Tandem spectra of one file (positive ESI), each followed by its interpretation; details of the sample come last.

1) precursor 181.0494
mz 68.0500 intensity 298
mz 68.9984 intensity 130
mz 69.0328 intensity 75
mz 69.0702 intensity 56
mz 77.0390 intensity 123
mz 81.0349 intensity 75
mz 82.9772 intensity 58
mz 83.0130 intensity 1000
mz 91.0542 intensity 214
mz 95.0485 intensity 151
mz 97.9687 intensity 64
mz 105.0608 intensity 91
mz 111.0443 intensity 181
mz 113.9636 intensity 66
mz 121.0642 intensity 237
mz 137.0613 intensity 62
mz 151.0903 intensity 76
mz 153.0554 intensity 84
C9H9O4+; most likely C9H8O4 as [M+H]+. No structure assigned. (p = 0.79). Retention time: 193 s.
Fragment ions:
69.0328 C4H5O+ (C5H4O3 lost)
77.0390 C6H5+ (C3H4O4 lost)
83.0130 C4H3O2+ (C5H6O2 lost)
91.0542 C7H7+ (C2H2O4 lost)
95.0485 C6H7O+ (C3H2O3 lost)
111.0443 C6H7O2+ (C3H2O2 lost)
153.0554 C8H9O3+ (CO lost)

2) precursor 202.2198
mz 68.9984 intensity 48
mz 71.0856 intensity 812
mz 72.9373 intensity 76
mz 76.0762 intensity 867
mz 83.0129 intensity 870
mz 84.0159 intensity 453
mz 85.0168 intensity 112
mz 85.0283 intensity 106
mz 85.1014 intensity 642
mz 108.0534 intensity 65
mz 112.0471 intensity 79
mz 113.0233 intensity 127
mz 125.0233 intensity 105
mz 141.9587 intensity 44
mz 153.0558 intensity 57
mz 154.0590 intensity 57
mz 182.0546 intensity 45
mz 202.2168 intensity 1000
No annotation. Retention time: 194 s.

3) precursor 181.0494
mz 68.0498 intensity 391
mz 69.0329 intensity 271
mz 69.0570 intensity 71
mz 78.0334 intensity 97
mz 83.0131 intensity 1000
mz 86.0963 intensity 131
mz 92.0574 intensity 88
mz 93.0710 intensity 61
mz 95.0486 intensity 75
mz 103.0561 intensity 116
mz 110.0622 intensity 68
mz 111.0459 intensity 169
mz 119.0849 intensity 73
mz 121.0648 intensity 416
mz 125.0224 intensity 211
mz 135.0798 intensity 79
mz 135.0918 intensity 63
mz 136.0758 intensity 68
Low-mass fragments fit 83.0131 C4H3O2+, 78.0334 C5H4N+. Retention time: 195 s.

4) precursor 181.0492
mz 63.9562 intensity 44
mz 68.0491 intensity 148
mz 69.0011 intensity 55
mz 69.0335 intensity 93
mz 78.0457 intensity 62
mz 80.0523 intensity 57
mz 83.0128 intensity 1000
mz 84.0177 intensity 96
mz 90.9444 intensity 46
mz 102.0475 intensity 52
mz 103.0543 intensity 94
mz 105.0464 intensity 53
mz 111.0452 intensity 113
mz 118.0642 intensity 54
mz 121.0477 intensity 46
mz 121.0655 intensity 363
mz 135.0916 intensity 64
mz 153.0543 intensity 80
Ion formula C9H9O4+; adduct and structure open. A better scan would help confirm this. (p = 0.94). Retention time: 197 s.
Fragment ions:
69.0335 C4H5O+ (C5H4O3 lost)
83.0128 C4H3O2+ (C5H6O2 lost)
103.0543 C8H7+ (CH2O4 lost)
153.0543 C8H9O3+ (CO lost)

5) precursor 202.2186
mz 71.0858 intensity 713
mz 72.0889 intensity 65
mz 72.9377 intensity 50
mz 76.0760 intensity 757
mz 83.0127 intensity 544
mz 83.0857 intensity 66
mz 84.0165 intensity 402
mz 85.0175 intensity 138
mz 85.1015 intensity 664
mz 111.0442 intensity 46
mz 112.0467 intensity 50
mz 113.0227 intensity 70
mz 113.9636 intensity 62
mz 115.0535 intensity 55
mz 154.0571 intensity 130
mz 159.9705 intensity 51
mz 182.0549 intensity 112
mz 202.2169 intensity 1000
C12H28NO+; most likely C12H27NO as [M+H]+. No structure assigned. (p = 0.85). Retention time: 193 s.
Fragment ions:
71.0858 C5H11+ (C7H17NO lost)
76.0760 C3H10NO+ (C9H18 lost)
83.0857 C6H11+ (C6H17NO lost)
85.1015 C6H13+ (C6H15NO lost)
202.2169 C12H28NO+ (precursor)

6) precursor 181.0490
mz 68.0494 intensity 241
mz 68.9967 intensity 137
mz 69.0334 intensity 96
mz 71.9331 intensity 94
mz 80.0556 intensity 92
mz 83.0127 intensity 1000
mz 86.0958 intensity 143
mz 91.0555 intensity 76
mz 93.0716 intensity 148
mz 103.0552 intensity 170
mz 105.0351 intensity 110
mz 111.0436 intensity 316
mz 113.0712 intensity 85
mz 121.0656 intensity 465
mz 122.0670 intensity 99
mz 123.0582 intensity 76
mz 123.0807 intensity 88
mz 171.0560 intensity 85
Low-mass fragments fit 121.0656 C8H9O+, 103.0552 C8H7+, 83.0127 C4H3O2+. Retention time: 198 s.

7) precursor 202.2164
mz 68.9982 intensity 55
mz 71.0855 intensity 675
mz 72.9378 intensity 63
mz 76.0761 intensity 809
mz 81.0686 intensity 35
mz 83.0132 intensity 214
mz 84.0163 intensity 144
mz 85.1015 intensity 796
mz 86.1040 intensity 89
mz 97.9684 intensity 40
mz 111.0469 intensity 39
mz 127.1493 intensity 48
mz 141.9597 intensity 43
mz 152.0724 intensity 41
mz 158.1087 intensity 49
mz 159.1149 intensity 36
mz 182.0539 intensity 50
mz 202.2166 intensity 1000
C12H28NO+; most likely C12H27NO as [M+H]+. No structure assigned. A better scan would help confirm this. (p = 0.92). Retention time: 211 s.
Fragment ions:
71.0855 C5H11+ (C7H17NO lost)
76.0761 C3H10NO+ (C9H18 lost)
85.1015 C6H13+ (C6H15NO lost)
202.2166 C12H28NO+ (precursor)

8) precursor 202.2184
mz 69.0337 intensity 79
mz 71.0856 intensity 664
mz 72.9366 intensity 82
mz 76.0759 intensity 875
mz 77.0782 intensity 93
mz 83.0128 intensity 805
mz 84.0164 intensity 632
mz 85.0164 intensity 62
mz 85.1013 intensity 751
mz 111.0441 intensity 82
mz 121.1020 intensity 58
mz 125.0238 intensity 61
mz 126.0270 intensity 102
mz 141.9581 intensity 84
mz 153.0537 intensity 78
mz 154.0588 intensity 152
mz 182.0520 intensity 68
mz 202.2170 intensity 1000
C12H28NO+; most likely C12H27NO as [M+H]+. No structure assigned. (p = 0.84). Retention time: 196 s.
Fragment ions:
71.0856 C5H11+ (C7H17NO lost)
76.0759 C3H10NO+ (C9H18 lost)
85.1013 C6H13+ (C6H15NO lost)
202.2170 C12H28NO+ (precursor)

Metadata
Species: Penicillium chrysogenum
Instrument: impact II
Preparation in this study: Fungal extracts analyzed on a Bruker Impact II QTOF mass spectrometer.
Material: fungal extract
Title: Set of Amazonian fungal strains part 3
